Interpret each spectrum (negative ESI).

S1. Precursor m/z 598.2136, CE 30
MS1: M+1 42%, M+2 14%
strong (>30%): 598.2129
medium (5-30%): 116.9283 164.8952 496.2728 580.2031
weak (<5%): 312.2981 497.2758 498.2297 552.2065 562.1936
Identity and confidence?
Losses from the precursor: H2O to 580.2031, 2 H2O to 562.1936. No formula scored well. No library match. Retention time: 4.8 min.

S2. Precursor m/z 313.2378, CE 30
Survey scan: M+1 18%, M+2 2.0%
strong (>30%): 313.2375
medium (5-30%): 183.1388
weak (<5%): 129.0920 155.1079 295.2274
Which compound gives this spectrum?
Tentatively the lipid FA 18:1;O2 (C18H34O4, [M-H]-). Retention time: 4.8 min.
Assigned peaks: 129.0920: C7H13O2-; 155.1079: C9H15O2-; 183.1388: C11H19O2-; 295.2274: C18H31O3- (loss of H2O); 313.2375: C18H33O4- (precursor)

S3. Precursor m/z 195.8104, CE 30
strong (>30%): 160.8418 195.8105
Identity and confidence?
Likely inorganic or metal-containing ion. A better scan would help confirm this. Retention time: 4.8 min.

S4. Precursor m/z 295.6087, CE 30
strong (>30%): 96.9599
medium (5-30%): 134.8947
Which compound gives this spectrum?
Likely inorganic or metal-containing ion. Retention time: 4.8 min.

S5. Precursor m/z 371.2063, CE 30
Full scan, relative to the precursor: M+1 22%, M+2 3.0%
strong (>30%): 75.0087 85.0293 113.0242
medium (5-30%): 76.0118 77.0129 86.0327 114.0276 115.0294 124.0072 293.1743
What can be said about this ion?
Likely formula C19H32O7 ([M-H]-, ion C19H31O7-). A better scan would help confirm this. Retention time: 4.9 min.
Assigned peaks: 75.0087: C2H3O3-; 85.0293: C4H5O2-; 113.0242: C5H5O3-; 293.1743: C17H25O4- (loss of C2H6O3)

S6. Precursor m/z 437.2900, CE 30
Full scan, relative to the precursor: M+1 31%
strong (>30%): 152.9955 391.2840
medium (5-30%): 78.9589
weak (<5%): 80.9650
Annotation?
Ion formula C25H41O6-; adduct and structure open. A better scan would help confirm this. Much of the strong signal is not assigned to this ion. Retention time: 4.9 min.

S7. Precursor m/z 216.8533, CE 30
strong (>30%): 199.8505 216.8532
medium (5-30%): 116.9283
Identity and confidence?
Likely inorganic or metal-containing ion. Retention time: 4.9 min.

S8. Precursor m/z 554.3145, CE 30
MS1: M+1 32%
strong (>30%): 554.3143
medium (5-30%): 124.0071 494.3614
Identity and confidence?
Likely formula C29H49NO7S ([M-H]-, ion C29H48NO7S-). A better scan would help confirm this. Retention time: 4.9 min.
Assigned peaks: 124.0071: C2H6NO3S-; 554.3143: C29H48NO7S- (precursor)

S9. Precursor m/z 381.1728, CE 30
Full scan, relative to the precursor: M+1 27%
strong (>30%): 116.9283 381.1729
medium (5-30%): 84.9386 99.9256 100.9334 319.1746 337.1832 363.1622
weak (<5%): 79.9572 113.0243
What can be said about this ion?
Likely chromium adduct ion: CrC18H33O5-. Retention time: 4.9 min.

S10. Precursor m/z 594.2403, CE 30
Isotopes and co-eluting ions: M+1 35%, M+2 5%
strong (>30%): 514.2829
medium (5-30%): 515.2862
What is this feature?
Likely formula C26H45NO10S2 ([M-H]-, ion C26H44NO10S2-). Class: Steroids and steroid derivatives. Retention time: 4.9 min.
Structure candidates for C26H45NO10S2 [M-H]-, most likely first: 0.12 CC(CCC(=O)NCCS(=O)(=O)O)C1CCC2C3C(OS(=O)(=O)O)CC4CC(O)CCC4(C)C3CC(O)C12C; 0.10 CC(CCC(=O)NCCS(=O)(=O)O)C1CCC2C3C(OS(=O)(=O)O)C(O)C4CC(O)CCC4(C)C3CCC12C; 0.10 3-Sulfocholyltaurine, CC(CCC(=O)NCCS(=O)(=O)O)C1CCC2C3C(O)CC4CC(OS(=O)(=O)O)CCC4(C)C3CC(O)C12C; 0.68 other
Assigned peaks: 514.2829: C26H44NO7S- (loss of SO3)

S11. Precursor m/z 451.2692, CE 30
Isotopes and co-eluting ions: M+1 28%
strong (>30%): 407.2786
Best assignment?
Tentative composition C25H39O7-. Retention time: 4.9 min.
Assigned peaks: 407.2786: C24H39O5- (loss of CO2)

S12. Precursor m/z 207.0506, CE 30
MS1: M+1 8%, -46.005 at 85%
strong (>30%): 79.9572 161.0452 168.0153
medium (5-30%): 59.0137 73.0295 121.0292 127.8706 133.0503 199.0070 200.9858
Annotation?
Ion formula C7H11O7-; adduct and structure open. Much of the strong signal is not assigned to this ion. Retention time: 4.9 min.

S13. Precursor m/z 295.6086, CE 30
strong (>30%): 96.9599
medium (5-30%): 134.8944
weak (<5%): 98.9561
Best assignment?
Likely inorganic or metal-containing ion. Retention time: 4.9 min.

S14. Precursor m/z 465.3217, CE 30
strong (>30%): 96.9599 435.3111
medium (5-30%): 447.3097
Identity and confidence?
Tentative composition C27H45O6-. A better scan would help confirm this. The spectrum may be mixed. Retention time: 4.9 min.

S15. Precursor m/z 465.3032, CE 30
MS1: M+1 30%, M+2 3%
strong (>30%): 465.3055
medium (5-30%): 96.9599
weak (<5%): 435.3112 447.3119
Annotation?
[M-H]- of C27H46O4S; a weak lead is cholesterol sulfate, CC(C)CCCC(C)C1CCC2C3CC=C4CC(OS(=O)(=O)O)CCC4(C)C3CCC12C or something close to it. Retention time: 4.9 min.
Structure candidates for C27H46O4S [M-H]-, most likely first: 0.36 cholesterol sulfate, CC(C)CCCC(C)C1CCC2C3CC=C4CC(OS(=O)(=O)O)CCC4(C)C3CCC12C; 0.14 CC(C)CCCC(C)C1CCC2C3CC=C4C(OS(=O)(=O)O)CCCC4(C)C3CCC12C; 0.09 CC(CCC(C)(C)C)C1CCC2C3CC=C4CC(OS(=O)(=O)O)CCC4(C)C3CCC12C; 0.06 CC(C)CCCC(C)C1CC2C3CC=C4CC(OS(=O)(=O)O)CCC4(C)C3CCC2(C)C1; 0.05 CC(C)CCCC(C)C1CCC2C3CC=C4CCCC(OS(=O)(=O)O)C4(C)C3CCC12C; 0.30 other
Assigned peaks: 96.9599: HO4S-; 465.3055: C27H45O4S- (precursor)

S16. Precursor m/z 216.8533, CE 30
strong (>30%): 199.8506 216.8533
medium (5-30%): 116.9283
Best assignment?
Likely inorganic or metal-containing ion. Retention time: 4.9 min.

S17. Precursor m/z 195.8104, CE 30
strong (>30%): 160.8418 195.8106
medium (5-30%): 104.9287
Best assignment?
Likely inorganic or metal-containing ion. A better scan would help confirm this. Retention time: 4.9 min.

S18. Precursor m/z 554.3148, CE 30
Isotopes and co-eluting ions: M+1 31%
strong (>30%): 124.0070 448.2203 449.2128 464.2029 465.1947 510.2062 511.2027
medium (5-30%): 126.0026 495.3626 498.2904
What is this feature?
Tentative composition C29H48NO7S-. A better scan would help confirm this. Much of the strong signal is not assigned to this ion. Retention time: 4.9 min.

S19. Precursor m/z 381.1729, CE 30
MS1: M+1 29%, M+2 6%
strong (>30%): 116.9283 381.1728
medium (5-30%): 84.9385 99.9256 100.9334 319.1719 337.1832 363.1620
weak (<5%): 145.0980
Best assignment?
Likely chromium adduct ion: CrC18H33O5-. Retention time: 5.0 min.

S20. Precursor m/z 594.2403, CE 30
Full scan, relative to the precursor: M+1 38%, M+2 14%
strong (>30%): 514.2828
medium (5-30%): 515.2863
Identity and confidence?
Likely formula C26H45NO10S2 ([M-H]-, ion C26H44NO10S2-). Retention time: 5.0 min.
Structure candidates for C26H45NO10S2 [M-H]-, most likely first: 0.12 CC(CCC(=O)NCCS(=O)(=O)O)C1CCC2C3C(OS(=O)(=O)O)CC4CC(O)CCC4(C)C3CC(O)C12C; 0.10 CC(CCC(=O)NCCS(=O)(=O)O)C1CCC2C3C(OS(=O)(=O)O)C(O)C4CC(O)CCC4(C)C3CCC12C; 0.10 3-Sulfocholyltaurine, CC(CCC(=O)NCCS(=O)(=O)O)C1CCC2C3C(O)CC4CC(OS(=O)(=O)O)CCC4(C)C3CC(O)C12C; 0.68 other
Assigned peaks: 514.2828: C26H44NO7S- (loss of SO3)

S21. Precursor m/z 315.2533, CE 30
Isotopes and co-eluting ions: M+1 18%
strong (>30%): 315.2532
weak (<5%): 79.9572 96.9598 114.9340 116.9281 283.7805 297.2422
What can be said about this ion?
Likely formula C18H36O4 ([M-H]-, ion C18H35O4-). Retention time: 5.0 min.

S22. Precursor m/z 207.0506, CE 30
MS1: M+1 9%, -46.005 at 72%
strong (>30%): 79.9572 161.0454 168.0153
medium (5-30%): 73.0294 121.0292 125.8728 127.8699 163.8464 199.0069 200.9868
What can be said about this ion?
Ion formula C7H11O7-; adduct and structure open. Much of the strong signal is not assigned to this ion. Retention time: 5.0 min.

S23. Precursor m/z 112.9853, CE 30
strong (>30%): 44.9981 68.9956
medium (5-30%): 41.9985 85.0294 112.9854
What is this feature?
Ion formula C2F3O2-; adduct and structure open. Much of the strong signal is not assigned to this ion. Retention time: 5.0 min.

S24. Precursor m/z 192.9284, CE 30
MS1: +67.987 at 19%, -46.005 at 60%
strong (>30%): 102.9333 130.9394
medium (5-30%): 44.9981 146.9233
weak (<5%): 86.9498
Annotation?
Likely inorganic or metal-containing ion. Retention time: 5.0 min.

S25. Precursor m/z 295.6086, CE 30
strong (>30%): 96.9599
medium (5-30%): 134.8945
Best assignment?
Likely inorganic or metal-containing ion. Retention time: 5.0 min.

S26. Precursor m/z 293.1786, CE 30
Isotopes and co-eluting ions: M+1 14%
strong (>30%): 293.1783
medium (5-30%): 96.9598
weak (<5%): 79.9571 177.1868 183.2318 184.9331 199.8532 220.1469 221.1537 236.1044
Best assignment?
[M-H]- of C14H30O4S; probably Myristyl sulfate, CCCCCCCCCCCCCCOS(=O)(=O)O or a near isomer. A better scan would help confirm this. Retention time: 5.0 min.
Structure candidates for C14H30O4S [M-H]-, most likely first: 0.75 Myristyl sulfate, CCCCCCCCCCCCCCOS(=O)(=O)O; 0.25 other
Assigned peaks: 96.9598: HO4S-; 221.1537: C14H21O2- (loss of H8O2S); 293.1783: C14H29O4S- (precursor)

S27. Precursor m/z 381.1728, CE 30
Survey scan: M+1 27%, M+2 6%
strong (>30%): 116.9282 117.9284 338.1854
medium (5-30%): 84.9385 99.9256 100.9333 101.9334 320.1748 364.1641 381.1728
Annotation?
Tentative composition C20H29O5S-. This ion alone may not settle the call. Much of the strong signal is not assigned to this ion. Retention time: 5.0 min.

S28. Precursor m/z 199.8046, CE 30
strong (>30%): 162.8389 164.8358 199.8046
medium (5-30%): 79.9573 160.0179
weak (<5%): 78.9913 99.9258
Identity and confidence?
Likely inorganic or metal-containing ion. The spectrum may be mixed. Retention time: 5.0 min.

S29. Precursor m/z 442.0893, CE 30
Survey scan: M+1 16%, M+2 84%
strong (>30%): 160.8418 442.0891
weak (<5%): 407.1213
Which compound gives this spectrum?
Likely inorganic or metal-containing ion. Retention time: 5.0 min.

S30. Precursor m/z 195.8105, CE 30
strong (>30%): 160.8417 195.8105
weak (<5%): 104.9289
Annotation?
Likely inorganic or metal-containing ion. A better scan would help confirm this. Retention time: 5.0 min.

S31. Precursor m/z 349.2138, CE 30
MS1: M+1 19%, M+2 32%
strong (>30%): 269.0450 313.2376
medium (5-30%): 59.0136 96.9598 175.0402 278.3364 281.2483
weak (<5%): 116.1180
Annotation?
Likely formula C18H34O4 ([M+Cl]-, ion C18H34ClO4-). Retention time: 5.0 min.
Structure candidates for C18H34O4 [M+Cl]-, most likely first: 0.10 9-hydroxy-9-(5-pentyloxolan-2-yl)nonanoic acid, CCCCCC1CCC(C(O)CCCCCCCC(=O)O)O1; 0.90 other
Assigned peaks: 59.0136: C2H3O2-; 281.2483: C18H33O2- (loss of HClO2); 313.2376: C18H33O4- (loss of HCl)

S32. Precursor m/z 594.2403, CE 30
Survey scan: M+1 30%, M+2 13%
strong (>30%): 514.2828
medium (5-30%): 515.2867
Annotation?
Likely formula C26H45NO10S2 ([M-H]-, ion C26H44NO10S2-). Class: Steroids and steroid derivatives. Retention time: 5.0 min.
Structure candidates for C26H45NO10S2 [M-H]-, most likely first: 0.12 CC(CCC(=O)NCCS(=O)(=O)O)C1CCC2C3C(OS(=O)(=O)O)CC4CC(O)CCC4(C)C3CC(O)C12C; 0.10 CC(CCC(=O)NCCS(=O)(=O)O)C1CCC2C3C(OS(=O)(=O)O)C(O)C4CC(O)CCC4(C)C3CCC12C; 0.10 3-Sulfocholyltaurine, CC(CCC(=O)NCCS(=O)(=O)O)C1CCC2C3C(O)CC4CC(OS(=O)(=O)O)CCC4(C)C3CC(O)C12C; 0.68 other
Assigned peaks: 514.2828: C26H44NO7S- (loss of SO3)

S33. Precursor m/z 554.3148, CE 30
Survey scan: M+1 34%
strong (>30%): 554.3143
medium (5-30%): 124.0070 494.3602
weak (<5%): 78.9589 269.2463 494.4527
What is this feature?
Tentative composition C29H48NO7S-. A better scan would help confirm this. Retention time: 5.0 min.

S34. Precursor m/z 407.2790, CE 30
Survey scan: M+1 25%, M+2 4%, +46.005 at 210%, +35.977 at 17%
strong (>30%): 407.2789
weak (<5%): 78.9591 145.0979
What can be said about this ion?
Tentative composition C24H39O5-. A better scan would help confirm this. Retention time: 5.0 min.

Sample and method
Source: Mus musculus
Mass spectrometer: Thermo Orbitrap Exploris 120
Preparation in this study: Ileal contents extracted with 80% methanol-water by vortex and ultrasonication at low temperature; ACQUITY UPLC HSS T3 column; Thermo Orbitrap Exploris 120, DDA, positive and negative HESI modes; QC injected periodically.
Sample: treatment: sodium fluoride (gavage); dose: 12 mg/kg; extract: 80% methanol-water; time: 8 weeks; strain: C57BL/6J; material: ileal contents
Study: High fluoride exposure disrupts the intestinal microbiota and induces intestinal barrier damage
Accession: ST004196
